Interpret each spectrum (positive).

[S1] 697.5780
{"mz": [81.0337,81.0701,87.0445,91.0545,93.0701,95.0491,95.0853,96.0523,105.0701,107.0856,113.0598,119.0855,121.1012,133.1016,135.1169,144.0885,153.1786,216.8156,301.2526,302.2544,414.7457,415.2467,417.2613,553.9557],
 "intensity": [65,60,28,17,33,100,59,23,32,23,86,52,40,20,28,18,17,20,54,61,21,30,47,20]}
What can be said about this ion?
Tentative formulas, best first: C45H77O5+ (score 0.53, explains 74%). Top candidate: [M+H]+ of C45H76O5. Assuming C45H77O5+: fragment formulas: 415.2467 C25H35O5+, 301.2526 C21H33O+, 119.0855 C9H11+, 113.0598 C6H9O2+, 107.0856 C8H11+, 105.0701 C8H9+, 95.0853 C7H11+, 95.0491 C6H7O+, 93.0701 C7H9+, 91.0545 C7H7+, 87.0445 C4H7O2+, 81.0701 C6H9+, 81.0337 C5H5O+. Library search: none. Retention 807 s.

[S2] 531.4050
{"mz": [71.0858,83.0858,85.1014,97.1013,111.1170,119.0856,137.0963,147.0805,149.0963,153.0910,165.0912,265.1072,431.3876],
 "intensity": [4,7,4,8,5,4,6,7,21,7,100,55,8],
 "ion": ["C5H11+","C6H11+","","C7H13+","C8H15+","C9H11+","C9H13O+","C10H11O+","C10H13O+","C9H13O2+","C10H13O2+","C14H17O5+","C29H51O2+"]}
Best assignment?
Tentatively Cc1c(C)c(OC(=O)CCC(=O)O)c(C)c2c1CCC(C)(CCCC(C)CCCC(C)CCCC(C)C)O2 or a related isomer (C33H54O5, [M+H]+). Retention 808 s.
Chance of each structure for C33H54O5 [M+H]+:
vitamin e succinate, Cc1c(C)c2c(c(C)c1OC(=O)CCC(=O)O)CCC(C)(CCCC(C)CCCC(C)CCCC(C)C)O2 (0.30)
Cc1c(C)c(OC(=O)CCC(=O)O)c(C)c2c1CCC(C)(CCCC(C)CCCC(C)CCCC(C)C)O2 (0.14)
C=CC(O)OC(=O)Oc1c(C)c(C)c2c(c1C)CCC(C)(CCCC(C)CCCC(C)CCCC(C)C)O2 (0.08)
COC(=O)CC(=O)Oc1c(C)c(C)c2c(c1C)CCC(C)(CCCC(C)CCCC(C)CCCC(C)C)O2 (0.07)
not listed (0.41)

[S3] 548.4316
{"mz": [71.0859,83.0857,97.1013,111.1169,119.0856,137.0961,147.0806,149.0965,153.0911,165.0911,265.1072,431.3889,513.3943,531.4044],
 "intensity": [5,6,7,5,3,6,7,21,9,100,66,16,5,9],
 "ion": ["C5H11+","C6H11+","C7H13+","C8H15+","","C9H13O+","C10H11O+","C10H13O+","C9H13O2+","C10H13O2+","C14H17O5+","C29H51O2+","C33H53O4+ (loss of H2O + NH3)","C33H55O5+ (loss of NH3)"]}
What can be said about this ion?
Tentatively vitamin e succinate, Cc1c(C)c2c(c(C)c1OC(=O)CCC(=O)O)CCC(C)(CCCC(C)CCCC(C)CCCC(C)C)O2 or a related isomer (C33H54O5, [M+NH4]+). Retention 808 s.
Chance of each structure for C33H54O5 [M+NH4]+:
vitamin e succinate, Cc1c(C)c2c(c(C)c1OC(=O)CCC(=O)O)CCC(C)(CCCC(C)CCCC(C)CCCC(C)C)O2 (0.50)
Cc1c(C)c(OC(=O)CCC(=O)O)c(C)c2c1CCC(C)(CCCC(C)CCCC(C)CCCC(C)C)O2 (0.09)
COC(=O)CC(=O)Oc1c(C)c(C)c2c(c1C)CCC(C)(CCCC(C)CCCC(C)CCCC(C)C)O2 (0.06)
CC(=O)OCC(=O)Oc1c(C)c(C)c2c(c1C)CCC(C)(CCCC(C)CCCC(C)CCCC(C)C)O2 (0.06)
C=CC(O)OC(=O)Oc1c(C)c(C)c2c(c1C)CCC(C)(CCCC(C)CCCC(C)CCCC(C)C)O2 (0.03)
not listed (0.26)

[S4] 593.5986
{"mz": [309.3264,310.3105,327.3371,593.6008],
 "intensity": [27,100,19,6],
 "ion": ["C20H41N2+","C20H40NO+","C20H43N2O+","C38H77N2O2+ precursor"]}
Annotation?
Tentatively CCCCCCCCCCCCCCCCCC(=O)NCCNC(=O)CCCCCCCCCCCCCCCCC or a related isomer (C38H76N2O2, [M+H]+). Retention 809 s.
Chance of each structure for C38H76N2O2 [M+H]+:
CCCCCCCCCCCCCCCCCC(=O)NCCNC(=O)CCCCCCCCCCCCCCCCC (0.44)
not listed (0.56)

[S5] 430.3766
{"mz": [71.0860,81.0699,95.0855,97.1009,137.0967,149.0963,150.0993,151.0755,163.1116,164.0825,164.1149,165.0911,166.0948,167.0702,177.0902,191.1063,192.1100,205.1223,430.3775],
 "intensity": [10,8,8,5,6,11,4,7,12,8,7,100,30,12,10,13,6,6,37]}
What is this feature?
Best ion formula, uncertain: C29H49O2+. Class: Prenol lipids. What was isolated is the M+1 isotope of that ion. Retention 811 s.

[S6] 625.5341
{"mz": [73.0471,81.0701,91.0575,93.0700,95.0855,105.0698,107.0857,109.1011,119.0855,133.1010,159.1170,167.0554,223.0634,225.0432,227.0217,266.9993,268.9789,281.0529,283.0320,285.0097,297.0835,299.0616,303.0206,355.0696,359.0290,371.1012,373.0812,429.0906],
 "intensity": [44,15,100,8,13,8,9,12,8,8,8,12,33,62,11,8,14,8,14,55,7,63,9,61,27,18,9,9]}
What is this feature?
Reads as siloxane background ion. Retention 813 s.

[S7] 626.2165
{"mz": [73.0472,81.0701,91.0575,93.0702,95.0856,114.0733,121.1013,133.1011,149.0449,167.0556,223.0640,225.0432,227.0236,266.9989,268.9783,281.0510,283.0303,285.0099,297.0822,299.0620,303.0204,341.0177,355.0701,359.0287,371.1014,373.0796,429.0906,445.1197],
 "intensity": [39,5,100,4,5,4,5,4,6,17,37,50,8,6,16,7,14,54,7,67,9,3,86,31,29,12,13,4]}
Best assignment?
Reads as siloxane background ion. Retention 814 s.

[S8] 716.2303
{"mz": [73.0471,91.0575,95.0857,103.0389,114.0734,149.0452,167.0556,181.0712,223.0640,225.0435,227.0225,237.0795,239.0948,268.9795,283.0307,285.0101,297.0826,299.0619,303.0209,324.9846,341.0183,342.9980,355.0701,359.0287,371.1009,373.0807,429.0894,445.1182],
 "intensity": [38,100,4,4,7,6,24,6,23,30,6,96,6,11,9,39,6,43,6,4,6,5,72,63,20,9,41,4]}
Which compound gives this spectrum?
Reads as siloxane background ion. Retention 817 s.

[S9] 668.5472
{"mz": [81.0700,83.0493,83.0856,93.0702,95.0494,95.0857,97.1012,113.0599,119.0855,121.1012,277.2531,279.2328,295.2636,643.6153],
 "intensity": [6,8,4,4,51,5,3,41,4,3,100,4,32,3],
 "ion": ["C6H9+","C5H7O+","","C7H9+","C6H7O+","C7H11+","","C6H9O2+","C9H11+","","C19H33O+","","C19H35O2+",""]}
Annotation?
Ion C39H74NO7+, likely [M+NH4]+ of C39H70O7; structure open. Retention 819 s.
Chance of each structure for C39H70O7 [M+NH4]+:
calamistrin B, CCCCCCCCCCCCC(O)C1CCC(C(CC(O)CCCCCCCCCCCCC2=CC(C)OC2=O)OC(C)=O)O1 (0.06)
CCCCCCCCCCCCCCC(O)C1CCC(C(CC(O)CCCCCCCCCCC2=CC(C)OC2=O)OC(C)=O)O1 (0.04)
not listed (0.90)

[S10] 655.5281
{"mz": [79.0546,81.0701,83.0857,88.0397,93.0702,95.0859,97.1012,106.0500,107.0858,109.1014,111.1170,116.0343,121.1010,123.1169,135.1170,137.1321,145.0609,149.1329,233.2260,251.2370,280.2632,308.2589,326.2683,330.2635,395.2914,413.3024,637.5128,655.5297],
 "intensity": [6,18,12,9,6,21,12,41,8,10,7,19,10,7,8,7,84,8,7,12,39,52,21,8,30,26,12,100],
 "ion": ["C6H7+","C6H9+","C6H11+","C3H6NO2+","C7H9+","C7H11+","C7H13+","C3H8NO3+","C8H11+","C8H13+","C8H15+","C4H6NO3+","","","","C10H17+","C5H9N2O3+","C11H17+","C17H29+","C17H31O+","C18H34NO+","C19H34NO2+","C19H36NO3+","C18H36NO4+","C22H39N2O4+","C22H41N2O5+","","C37H71N2O7+ precursor"]}
What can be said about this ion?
Ion C37H71N2O7+, likely [M+H]+ of C37H70N2O7; structure open. Retention 820 s.
Chance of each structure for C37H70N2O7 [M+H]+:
CC(C)CCCCCCCCCCCC(=O)OC(CCCCCCCCCCCC(C)C)CC(=O)NCC(=O)NC(CO)C(=O)O (0.30)
NAGlySer 15:0/17:0, CCCCCCCCCCCCCCC(=O)OC(CCCCCCCC)CCCCCCCC(=O)NCC(=O)NC(CO)C(=O)O (0.03)
not listed (0.67)

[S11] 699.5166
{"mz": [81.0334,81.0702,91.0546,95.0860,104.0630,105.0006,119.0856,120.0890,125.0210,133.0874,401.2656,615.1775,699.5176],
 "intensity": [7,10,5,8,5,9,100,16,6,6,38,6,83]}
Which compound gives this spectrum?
Fragments with one fitting formula: 119.0856 C9H11+, 95.0860 C7H11+, 91.0546 C7H7+, 81.0702 C6H9+, 81.0334 C5H5O+. Formula: undetermined. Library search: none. Retention 821 s.

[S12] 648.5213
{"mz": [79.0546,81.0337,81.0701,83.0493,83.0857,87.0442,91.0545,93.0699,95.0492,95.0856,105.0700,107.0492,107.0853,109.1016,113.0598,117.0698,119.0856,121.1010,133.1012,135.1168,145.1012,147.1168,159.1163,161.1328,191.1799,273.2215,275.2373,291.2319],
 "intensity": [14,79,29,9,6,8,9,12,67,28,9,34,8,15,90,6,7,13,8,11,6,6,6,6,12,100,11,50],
 "ion": ["C6H7+","C5H5O+","C6H9+","C5H7O+","C6H11+","C4H7O2+","C7H7+","C7H9+","C6H7O+","C7H11+","C8H9+","C7H7O+","C8H11+","C8H13+","C6H9O2+","C9H9+","C9H11+","","","","C11H13+","C11H15+","C12H15+","C12H17+","C14H23+","C19H29O+","C19H31O+","C19H31O2+"]}
What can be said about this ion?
Best ion formula, uncertain: C39H70NO6+. Retention 822 s.

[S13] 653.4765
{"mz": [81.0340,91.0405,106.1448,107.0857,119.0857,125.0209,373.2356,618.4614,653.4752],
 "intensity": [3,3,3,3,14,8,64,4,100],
 "ion": ["C5H5O+","","","C8H11+","C9H11+","C4H6NaO3+","C21H34NaO4+","","C39H66NaO6+ precursor"]}
What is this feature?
Best ion formula, uncertain: C39H66NaO6+. A better scan would help confirm this. Retention 822 s.

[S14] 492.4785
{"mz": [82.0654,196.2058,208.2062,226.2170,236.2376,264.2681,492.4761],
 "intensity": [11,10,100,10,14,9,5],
 "ion": ["C5H8N+","C13H26N+","C14H26N+","C14H28NO+","C16H30N+","C18H34N+","C32H62NO2+ precursor"]}
What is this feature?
Probably Cer 32:1;O2, C32H63NO3, as [M+H-H2O]+. Retention 823 s.

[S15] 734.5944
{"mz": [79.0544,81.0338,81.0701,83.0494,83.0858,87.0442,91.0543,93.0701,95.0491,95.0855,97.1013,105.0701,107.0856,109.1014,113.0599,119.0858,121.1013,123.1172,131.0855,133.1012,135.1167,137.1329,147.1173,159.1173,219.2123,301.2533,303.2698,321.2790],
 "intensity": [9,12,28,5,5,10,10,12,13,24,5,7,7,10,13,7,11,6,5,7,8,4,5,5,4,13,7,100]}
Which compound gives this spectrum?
Tentative formulas, best first: C44H80NO7+ (score 0.90, explains 96%). Top candidate: [M+H]+ of C44H79NO7. Assuming C44H80NO7+: assigned ions: 321.2790 C21H37O2+, 301.2533 C21H33O+, 159.1173 C12H15+, 147.1173 C11H15+, 131.0855 C10H11+, 119.0858 C9H11+, 113.0599 C6H9O2+, 109.1014 C8H13+, 107.0856 C8H11+, 105.0701 C8H9+, 97.1013 C7H13+, 95.0855 C7H11+, 95.0491 C6H7O+, 93.0701 C7H9+, 91.0543 C7H7+, 87.0442 C4H7O2+, 83.0858 C6H11+, 83.0494 C5H7O+, 81.0701 C6H9+, 81.0338 C5H5O+, 79.0544 C6H7+. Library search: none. Retention 823 s.

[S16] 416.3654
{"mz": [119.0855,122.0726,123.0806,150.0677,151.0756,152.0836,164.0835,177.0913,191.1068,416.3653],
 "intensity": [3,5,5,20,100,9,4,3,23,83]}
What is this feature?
Fragments with one fitting formula: 151.0756 C9H11O2+. Tentative formulas, best first: C24H51NO2P+ (score 0.15, explains 94%). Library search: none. Retention 825 s.

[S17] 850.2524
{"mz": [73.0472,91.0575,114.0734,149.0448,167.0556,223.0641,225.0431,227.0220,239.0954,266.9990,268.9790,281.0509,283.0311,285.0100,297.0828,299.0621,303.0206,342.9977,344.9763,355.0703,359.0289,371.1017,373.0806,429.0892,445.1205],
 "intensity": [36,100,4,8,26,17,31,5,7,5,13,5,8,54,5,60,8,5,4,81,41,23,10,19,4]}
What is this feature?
Reads as siloxane background ion. Retention 829 s.

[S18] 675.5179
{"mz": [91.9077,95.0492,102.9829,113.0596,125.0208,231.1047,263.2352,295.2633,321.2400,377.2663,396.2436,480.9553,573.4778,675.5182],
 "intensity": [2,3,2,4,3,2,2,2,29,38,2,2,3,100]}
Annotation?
Fragments with one fitting formula: 113.0596 C6H9O2+, 95.0492 C6H7O+. Formula: undetermined. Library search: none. Retention 831 s.

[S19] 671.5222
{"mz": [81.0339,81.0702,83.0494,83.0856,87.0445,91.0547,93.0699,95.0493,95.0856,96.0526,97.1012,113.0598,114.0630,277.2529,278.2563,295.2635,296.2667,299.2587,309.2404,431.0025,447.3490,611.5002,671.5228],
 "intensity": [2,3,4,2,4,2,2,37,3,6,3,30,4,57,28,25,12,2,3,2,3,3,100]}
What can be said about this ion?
Fragments with one fitting formula: 113.0598 C6H9O2+, 95.0856 C7H11+, 95.0493 C6H7O+, 87.0445 C4H7O2+, 83.0494 C5H7O+. Formula: undetermined. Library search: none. Retention 832 s.

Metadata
The study covers: Homo sapiens, Solanum lycopersicum
Instrument: Q Exactive
Sample metadata: group: mixture percent fecal 1_fecal 2_tomato_serum: 40_20_20_20; extract: 70/30 methanol/water, SPE; material: mixture of extracts; method: C18-RTshift chromatography, positive mode, Q Exactive
Dataset: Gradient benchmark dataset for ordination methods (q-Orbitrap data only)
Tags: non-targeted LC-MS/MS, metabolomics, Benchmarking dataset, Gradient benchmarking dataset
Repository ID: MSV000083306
